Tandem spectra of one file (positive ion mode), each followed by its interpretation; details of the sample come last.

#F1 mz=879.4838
>33% | 72.0811 [C4H10N+]	86.0966 [C5H12N+]	242.1504 [C11H20N3O3+]
8-33% | 70.0655 [C4H8N+]	84.0811 [C5H10N+]	136.0761 [C8H10NO+]	143.0817 [C6H11N2O2+]	197.1284 [C10H17N2O2+]	215.1389 [C10H19N2O3+]	243.1335 [C11H19N2O4+]
Ion formula probably C41H67N8O13+. Estimated probability 0.59. Elutes at 206 s.

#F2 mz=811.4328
>33% | 70.0656 [C4H8N+]	86.0966 [C5H12N+]	120.0812 [C8H10N+]	496.2514	811.4332 [C38H60N8NaO10+ precursor]
8-33% | 72.0812 [C4H10N+]	110.0713 [C5H8N3+]	129.1022 [C6H13N2O+]	215.1399	312.1678
Likely formula C38H60N8O10 ([M+Na]+, ion C38H60N8NaO10+). This ion alone may not settle the call. Estimated probability 0.90. Elutes at 208 s.

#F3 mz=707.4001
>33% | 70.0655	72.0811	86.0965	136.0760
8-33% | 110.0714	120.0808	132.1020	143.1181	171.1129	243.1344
Fragments with one fitting formula: 171.1129 C8H15N2O2+, 143.1181 C7H15N2O+, 136.0760 C8H10NO+, 132.1020 C6H14NO2+, 120.0808 C8H10N+, 110.0714 C5H8N3+, 86.0965 C5H12N+, 72.0811 C4H10N+, 70.0655 C4H8N+. Often a marker: 136.0760 (tyrosine immonium), 120.0808 (phenylalanine immonium), 86.0965 (leucine or isoleucine immonium); isomers are possible. Elutes at 209 s.

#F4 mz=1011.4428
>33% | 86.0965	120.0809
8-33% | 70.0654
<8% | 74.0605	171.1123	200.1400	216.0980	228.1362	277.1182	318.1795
Fragments with one fitting formula: 120.0809 C8H10N+, 86.0965 C5H12N+, 74.0605 C3H8NO+, 70.0654 C4H8N+. Often a marker: 120.0809 (phenylalanine immonium), 86.0965 (leucine or isoleucine immonium), 70.0654 (proline immonium); isomers are possible. Elutes at 209 s.

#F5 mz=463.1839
>33% | 463.1842 [C24H28N2NaO6+ precursor]
8-33% | 86.0965 [C5H12N+]
<8% | 70.0655 [C4H8N+]	72.0811 [C4H10N+]	84.0808 [C5H10N+]	120.0808 [C8H10N+]	126.0218	199.0368 [C10H8NaO3+]	287.1362 [C14H20N2NaO3+ loss of C10H8O3]	448.1608 [C23H25N2NaO6+•]
Tentatively Diferuloyl putrescine, COc1cc(C=CC(=O)NCCCCNC(=O)C=Cc2ccc(O)c(OC)c2)ccc1O (C24H28N2O6, [M+Na]+). Likely class: Cinnamic acids and derivatives. Estimated probability 0.65. Elutes at 209 s.
Ranked candidates for C24H28N2O6 [M+Na]+: Diferuloyl putrescine, COc1cc(C=CC(=O)NCCCCNC(=O)C=Cc2ccc(O)c(OC)c2)ccc1O: 65% | COc1ccc(C=CC(=O)NCCCCNC(=O)C=Cc2ccc(OC)c(O)c2)cc1O: 5% | none of these: 30%

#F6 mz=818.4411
>33% | 159.0919 [C10H11N2+]
8-33% | 86.0966 [C5H12N+]	187.0868 [C11H11N2O+]	187.1079 [C8H15N2O3+]	272.1758 [C16H22N3O+]	373.1874
<8% | 70.0655 [C4H8N+]	72.0811 [C4H10N+]	160.0954	255.1492 [C16H19N2O+]
Ion formula probably C38H60N9O11+. Estimated probability 0.53. Elutes at 209 s.

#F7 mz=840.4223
>33% | 70.0655 [C4H8N+]	86.0966 [C5H12N+]
8-33% | 72.0811 [C4H10N+]	84.0446 [C4H6NO+]	84.0810 [C5H10N+]	110.0714 [C5H8N3+]	120.0807 [C8H10N+]	159.0920 [C10H11N2+]	229.1549 [C11H21N2O3+]	840.4134
Ion formula probably C38H59N9NaO11+. This ion alone may not settle the call. Estimated probability 0.63. Elutes at 209 s.

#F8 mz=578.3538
>33% | 70.0655 [C4H8N+]	86.0966 [C5H12N+]
8-33% | 72.0812 [C4H10N+]	84.0809 [C5H10N+]	110.0716 [C5H8N3+]	120.0810 [C8H10N+]	129.1025 [C6H13N2O+]	136.0754 [C8H10NO+]	159.0919 [C10H11N2+]	578.3535 [C27H49N5NaO7+ precursor]
Likely formula C27H49N5O7 ([M+Na]+, ion C27H49N5NaO7+). Likely class: Polypeptides. This ion alone may not settle the call. Estimated probability 0.86. Elutes at 211 s.

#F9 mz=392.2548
>33% | 86.0966 [C5H12N+]	120.0809 [C8H10N+]	233.1651 [C14H21N2O+ loss of C7H13NO3]
8-33% | 70.0656 [C4H8N+]	199.1807 [C11H23N2O+ loss of C10H11NO3]	261.1594 [C15H21N2O2+ loss of C6H13NO2]
<8% | 72.0811 [C4H10N+]	166.0864 [C9H12NO2+]	227.1755 [C12H23N2O2+ loss of C9H11NO2]	245.1868 [C12H25N2O3+ loss of C9H9NO]
[M+H]+ of C21H33N3O4; a weak lead is Leu-Phe-Ile, CCC(C)C(NC(=O)C(Cc1ccccc1)NC(=O)C(N)CC(C)C)C(=O)O or something close to it. Estimated probability 0.53. Elutes at 211 s.
Ranked candidates for C21H33N3O4 [M+H]+: Ile-Phe-Ile, CCC(C)C(N)C(=O)NC(Cc1ccccc1)C(=O)NC(C(=O)O)C(C)CC: 9% | Leu-Phe-Ile, CCC(C)C(NC(=O)C(Cc1ccccc1)NC(=O)C(N)CC(C)C)C(=O)O: 7% | Leu-Phe-Leu, CC(C)CC(N)C(=O)NC(Cc1ccccc1)C(=O)NC(CC(C)C)C(=O)O: 5% | Ile-Phe-Leu, CCC(C)C(N)C(=O)NC(Cc1ccccc1)C(=O)NC(CC(C)C)C(=O)O: 3% | none of these: 76%

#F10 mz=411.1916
>33% | 147.0442 [C9H7O2+ coumaroyl acylium]	177.0548 [C10H9O3+ feruloyl acylium]
8-33% | 145.0285 [C9H5O2+]	235.1443 [C13H19N2O2+ (*NCCCCNC(=O)C=Cc1ccc(O)cc1)]	265.1547 [C14H21N2O3+ loss of C9H6O2]
<8% | 72.0811 [C4H10N+]	86.0966 [C5H12N+]	89.1074 [C4H13N2+]	178.0581	218.1179 [C13H16NO2+ (*CCCCNC(=O)C=Cc1ccc(O)cc1)]
Likely COc1cc(C=CC(=O)NCCCCNC(=O)C=Cc2ccc(O)cc2)ccc1O (C23H26N2O5, [M+H]+). Estimated probability 0.73. Elutes at 212 s.
Ranked candidates for C23H26N2O5 [M+H]+: COc1cc(C=CC(=O)NCCCCNC(=O)C=Cc2ccc(O)cc2)ccc1O: 73% | Coumaroyl feruloylputrescine, COc1cc(C=CC(=O)N(CCCCN)C(=O)C=Cc2ccc(O)cc2)ccc1O: 4% | none of these: 23%

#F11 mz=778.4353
>33% | 72.0811 [C4H10N+]	86.0966 [C5H12N+]	136.0758 [C8H10NO+]	242.1503 [C11H20N3O3+]
8-33% | 70.0655 [C4H8N+]	143.0818 [C6H11N2O2+]	185.1648 [C10H21N2O+]	197.1287 [C10H17N2O2+]	243.1337 [C11H19N2O4+]	295.1661
Ion formula probably C37H60N7O11+. Estimated probability 0.60. Elutes at 215 s.

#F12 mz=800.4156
>33% | 70.0655 [C4H8N+]	84.0809 [C5H10N+]	86.0966 [C5H12N+]	110.0714 [C5H8N3+]	126.0222	129.1025 [C6H13N2O+]
8-33% | 72.0812 [C4H10N+]	84.0446 [C4H6NO+]	120.0811 [C8H10N+]	480.2754
Ion formula probably C37H59N7NaO11+. This ion alone may not settle the call. Estimated probability 0.76. Elutes at 215 s.

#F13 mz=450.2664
>33% | 86.0966 [C5H12N+]	120.0810 [C8H10N+]	126.0221 [C2H8NO3S+]	135.1169 [C10H15+]	147.1170 [C11H15+]	161.1327 [C12H17+]	450.2682 [C25H40NO4S+ precursor]
8-33% | 149.1328 [C11H17+]	177.1276 [C12H17O+]	325.2524 [C23H33O+ loss of C2H7NO3S]
[M+H-2H2O]+ of C25H43NO6S; a weak lead is CC(CC(=O)NCCS(=O)(=O)O)C1CCC2C3C(O)CC4CC(O)CCC4(C)C3CCC12C or something close to it. Estimated probability 0.67. Elutes at 216 s.

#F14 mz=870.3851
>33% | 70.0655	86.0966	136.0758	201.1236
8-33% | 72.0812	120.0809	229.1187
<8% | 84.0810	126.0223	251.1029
Fragments with one fitting formula: 136.0758 C8H10NO+, 120.0809 C8H10N+, 86.0966 C5H12N+, 84.0810 C5H10N+, 72.0812 C4H10N+, 70.0655 C4H8N+. Often a marker: 136.0758 (tyrosine immonium), 86.0966 (leucine or isoleucine immonium), 70.0655 (proline immonium); isomers are possible. Elutes at 216 s.

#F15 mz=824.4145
>33% | 70.0655 [C4H8N+]	86.0966 [C5H12N+]	155.0817 [C7H11N2O2+]	284.1243 [C12H18N3O5+]	486.2562 [C21H36N5O8+]
8-33% | 183.1493 [C10H19N2O+]	199.1809 [C11H23N2O+]	227.1758 [C12H23N2O2+]	326.1709 [C15H24N3O5+]	397.2082
Ion formula probably C41H58N7O11+. Estimated probability 0.69. Elutes at 216 s.

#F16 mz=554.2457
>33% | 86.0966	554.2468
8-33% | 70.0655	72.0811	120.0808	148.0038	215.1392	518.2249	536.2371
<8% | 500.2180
Precursor loses H2O to 536.2371, 2 H2O to 518.2249. Fragments with one fitting formula: 120.0808 C8H10N+, 86.0966 C5H12N+, 72.0811 C4H10N+, 70.0655 C4H8N+. Often a marker: 120.0808 (phenylalanine immonium), 86.0966 (leucine or isoleucine immonium), 70.0655 (proline immonium); isomers are possible. Elutes at 217 s.

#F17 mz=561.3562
>33% | 86.0966 [C5H12N+]	126.0221 [C2H8NO3S+]	480.2787 [C26H42NO5S+ loss of C2H11NO2]
8-33% | 70.0655 [C4H8N+]	72.0812 [C4H10N+]	192.1024 [C11H14NO2+]	319.2433	337.2526 [C16H37N2O3S+]	355.2633	462.2679 [C26H40NO4S+ loss of C2H13NO3]
Ion formula probably C28H53N2O7S+. Estimated probability 0.68. Elutes at 218 s.
Ranked candidates for C28H49NO7S [M+NH4]+: CCC1C(O)C2C3CCC(C(C)CCC(=O)NCCS(=O)(=O)O)C3(C)CC(O)C2C2(C)CCC(O)CC12: 10% | COC1(OC)CCC2(C)C(CC(O)C3C2CCC2(C)C(C(C)CCC(=O)NCCS(=O)(=O)O)CCC32)C1 (in silico): 6% | none of these: 84%

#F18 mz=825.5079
>33% | 70.0655 [C4H8N+]	86.0966 [C5H12N+]	155.0817 [C7H11N2O2+]	199.1807 [C11H23N2O+]	227.1758 [C12H23N2O2+]	284.1241 [C12H18N3O5+]	397.2088	486.2563 [C21H36N5O8+]
8-33% | 127.0867 [C6H11N2O+]	256.1292 [C11H18N3O4+]
Ion formula probably C39H69N8O11+. Estimated probability 0.77. Elutes at 218 s.

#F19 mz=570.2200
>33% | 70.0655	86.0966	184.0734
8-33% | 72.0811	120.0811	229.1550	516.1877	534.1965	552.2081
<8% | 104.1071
Fragments with one fitting formula: 120.0811 C8H10N+, 104.1071 C5H14NO+, 86.0966 C5H12N+, 72.0811 C4H10N+, 70.0655 C4H8N+. Often a marker: 70.0655 (proline immonium); isomers are possible. Elutes at 219 s.

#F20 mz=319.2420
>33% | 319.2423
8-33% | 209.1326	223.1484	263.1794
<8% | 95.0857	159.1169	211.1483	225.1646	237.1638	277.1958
Ranked ion formulas (unconfirmed): C24H31+ (95% of fragment height). Under C24H31+: fragments: 277.1958 C21H25+, 263.1794 C20H23+, 237.1638 C18H21+, 225.1646 C17H21+, 223.1484 C17H19+, 211.1483 C16H19+, 209.1326 C16H17+, 159.1169 C12H15+, 95.0857 C7H11+. Precursor loses C3H6 to 277.1958, C4H8 to 263.1794. Elutes at 220 s.

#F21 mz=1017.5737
>33% | 126.0222 [C2H8NO3S+]	281.2265 [C21H29+]	323.2372	448.2524 [C25H38NO4S+]
8-33% | 70.0655 [C4H8N+]	213.1286 [C15H17O+]	213.1648 [C16H21+]	305.2262	466.2629 [C25H40NO5S+]	484.2781
Ion formula probably C46H89N4O16S2+. This ion alone may not settle the call. Estimated probability 0.53. Elutes at 221 s.

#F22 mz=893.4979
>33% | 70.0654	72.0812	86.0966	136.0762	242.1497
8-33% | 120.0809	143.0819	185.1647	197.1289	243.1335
Fragments with one fitting formula: 143.0819 C6H11N2O2+, 136.0762 C8H10NO+, 120.0809 C8H10N+, 86.0966 C5H12N+, 72.0812 C4H10N+, 70.0654 C4H8N+. Often a marker: 136.0762 (tyrosine immonium), 120.0809 (phenylalanine immonium), 86.0966 (leucine or isoleucine immonium); isomers are possible. Elutes at 221 s.

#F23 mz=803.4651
>33% | 70.0655 [C4H8N+]	72.0811 [C4H10N+]	86.0966 [C5H12N+]	120.0810 [C8H10N+]	167.0818 [C8H11N2O2+]	185.0924 [C8H13N2O3+]	280.1658 [C14H22N3O3+]	298.1760 [C14H24N3O4+]
8-33% | 143.1182 [C7H15N2O+]	171.1129 [C8H15N2O2+]
Ion formula probably C39H63N8O10+. Estimated probability 0.59. Elutes at 222 s.

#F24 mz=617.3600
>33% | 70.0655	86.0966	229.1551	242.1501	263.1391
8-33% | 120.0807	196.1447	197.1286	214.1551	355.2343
Fragments with one fitting formula: 120.0807 C8H10N+, 86.0966 C5H12N+, 70.0655 C4H8N+. Often a marker: 70.0655 (proline immonium); isomers are possible. Elutes at 224 s.

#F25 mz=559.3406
>33% | 126.0221 [C2H8NO3S+]
8-33% | 70.0656 [C4H8N+]	86.0965 [C5H12N+]	120.0810 [C8H10N+]	162.0555 [C9H8NO2+]	208.0637 [C7H14NO4S+]	337.2527 [C16H37N2O3S+]	355.2643	462.2666 [C26H40NO4S+ loss of C2H11NO3]	480.2785 [C26H42NO5S+ loss of C2H9NO2]
Ion formula probably C28H51N2O7S+. Estimated probability 0.59. Elutes at 225 s.
Ranked candidates for C28H47NO7S [M+NH4]+: CC(CCC(=O)NCCS(=O)(=O)O)C1CCC2C3C(=O)CC4CC(OCCO)CCC4(C)C3CCC12C (in silico): 11% | none of these: 89%

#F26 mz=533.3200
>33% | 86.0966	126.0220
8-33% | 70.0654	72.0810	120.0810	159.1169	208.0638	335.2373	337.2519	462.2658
Fragments with one fitting formula: 159.1169 C12H15+, 120.0810 C8H10N+, 86.0966 C5H12N+, 72.0810 C4H10N+, 70.0654 C4H8N+. Often a marker: 120.0810 (phenylalanine immonium), 70.0654 (proline immonium); isomers are possible. Elutes at 226 s.

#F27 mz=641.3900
>33% | 70.0655 [C4H8N+]	86.0966 [C5H12N+]	314.1711 [C14H24N3O5+]
8-33% | 72.0811 [C4H10N+]	110.0713 [C5H8N3+]	201.0876	201.1230 [C9H17N2O3+]	229.1549 [C11H21N2O3+]	286.1757 [C13H24N3O4+]	296.1605 [C14H22N3O4+]
Likely formula C30H52N6O9 ([M+H]+, ion C30H53N6O9+). Estimated probability 0.81. Elutes at 227 s.

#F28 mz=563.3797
>33% | 70.0656 [C4H8N+]	86.0966 [C5H12N+]	120.0809 [C8H10N+]	563.3802 [C30H51N4O6+ precursor]
8-33% | 72.0812 [C4H10N+]	158.0927 [C6H12N3O2+]	159.0920 [C10H11N2+]	175.1190 [C6H15N4O2+]	261.1610	263.1390 [C14H19N2O3+]
Ion formula probably C30H51N4O6+. Estimated probability 0.69. Elutes at 227 s.

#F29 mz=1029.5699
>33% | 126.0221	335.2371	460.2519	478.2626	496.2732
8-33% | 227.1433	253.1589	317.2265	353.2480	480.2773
Ion formula probably C52H87N2O14S2+. The selected precursor is its M+2 isotope peak. Estimated probability 0.75. Elutes at 228 s.

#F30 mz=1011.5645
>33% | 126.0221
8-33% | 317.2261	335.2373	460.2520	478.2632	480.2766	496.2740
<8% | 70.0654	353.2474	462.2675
Fragments with one fitting formula: 70.0654 C4H8N+. Elutes at 228 s.

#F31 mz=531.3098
>33% | 70.0655 [C4H8N+]	86.0966 [C5H12N+]	126.0221 [C2H8NO3S+]	179.0341 [C9H7O4+]
8-33% | 72.0812 [C4H10N+]	125.0710 [C6H9N2O+]	159.0917 [C10H11N2+]	197.0446 [C9H9O5+]	284.1396	335.2361
Likely formula C26H43NO7S ([M+NH4]+, ion C26H47N2O7S+). Estimated probability 0.87. Elutes at 229 s.

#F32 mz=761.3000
>33% | 70.0655 [C4H8N+]	72.0811 [C4H10N+]	86.0966 [C5H12N+]	285.1231 [C16H17N2O3+]	299.1389 [C17H19N2O3+]
8-33% | 120.0810 [C8H10N+]	129.1023 [C6H13N2O+]	136.0758 [C8H10NO+]	287.1392 [C16H19N2O3+]	585.2699
[M+H]+ of C39H44N4O12; a weak lead is C=CC1=C(C)C(=CC2=NC(Cc3[nH]c(C=C4NC(=O)C(C)=C4C=C)c(C)c3CCC(=O)OC3OC(C(=O)O)C(O)C(O)C3O)C(CCC(=O)O)=C2C)NC1=O or something close to it. Estimated probability 0.51. Elutes at 229 s.
Ranked candidates for C39H44N4O12 [M+H]+: C=CC1=C(C)C(=CC2=NC(Cc3[nH]c(C=C4NC(=O)C(C)=C4C=C)c(C)c3CCC(=O)OC3OC(C(=O)O)C(O)C(O)C3O)C(CCC(=O)O)=C2C)NC1=O: 24% | Bilirubin glucuronide, C=CC1=C(C)C(=Cc2[nH]c(Cc3[nH]c(C=C4NC(=O)C(C)=C4C=C)c(C)c3CCC(=O)O)c(CCC(=O)OC3OC(C(=O)O)C(O)C(O)C3O)c2C)NC1=O: 21% | C=CC1=C(C)C(=Cc2[nH]c(Cc3[nH]c(C=C4NC(=O)C(C)=C4C=C)c(C)c3CCC(=O)OC3C(O)C(O)OC(C(=O)O)C3O)c(CCC(=O)O)c2C)NC1=O: 4% | C=CC1=C(C)C(=Cc2[nH]c(Cc3[nH]c(C=C4NC(=O)C(C)=C4C=C)c(C)c3CCC(=O)O)c(CCC(=O)OC3C(O)C(O)OC(C(=O)O)C3O)c2C)NC1=O: 4% | none of these: 47%

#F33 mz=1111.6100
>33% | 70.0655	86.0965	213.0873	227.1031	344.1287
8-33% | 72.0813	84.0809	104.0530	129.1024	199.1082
Fragments with one fitting formula: 129.1024 C6H13N2O+, 86.0965 C5H12N+, 84.0809 C5H10N+, 72.0813 C4H10N+, 70.0655 C4H8N+. Often a marker: 86.0965 (leucine or isoleucine immonium), 84.0809 (lysine or pipecolate immonium), 70.0655 (proline immonium); isomers are possible. Elutes at 229 s.

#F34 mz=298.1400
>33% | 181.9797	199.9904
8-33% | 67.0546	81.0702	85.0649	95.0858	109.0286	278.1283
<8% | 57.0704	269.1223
Fragments with one fitting formula: 109.0286 C6H5O2+, 95.0858 C7H11+, 85.0649 C5H9O+, 81.0702 C6H9+, 67.0546 C5H7+, 57.0704 C4H9+. Elutes at 230 s.

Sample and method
Organism: Mus musculus
Instrument: Q Exactive
Method: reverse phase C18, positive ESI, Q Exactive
Extract: methanol-water (1:1)
Material: jejunum
Study: ABX 3D Mouse Plates 1-16
Tags: 3DMouse
